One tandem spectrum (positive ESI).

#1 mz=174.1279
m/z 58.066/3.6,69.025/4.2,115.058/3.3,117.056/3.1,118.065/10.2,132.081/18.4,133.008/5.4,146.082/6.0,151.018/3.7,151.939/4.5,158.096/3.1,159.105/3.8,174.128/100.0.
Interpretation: Tentatively 2,2,4-Trimethyl-1,2-dihydroquinoline, CC1=CC(C)(C)Nc2ccccc21 or a related isomer (C12H15N, [M+H]+). Estimated probability 0.54. RT 4.3 min.
Possible structures for C12H15N [M+H]+ (probability): 2,2,4-Trimethyl-1,2-dihydroquinoline, CC1=CC(C)(C)Nc2ccccc21 (0.44) | none of these (0.56)
Annotated peaks: 174.128 C12H16N+ precursor | 159.105 C11H13N+• | 132.081 C9H10N+ (C3H6 lost) | 118.065 C8H8N+ (C4H8 lost) | 58.066 C3H8N+

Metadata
Source: Mus musculus domesticus
Acquired on: Q Exactive
Run details: material: serum
Project: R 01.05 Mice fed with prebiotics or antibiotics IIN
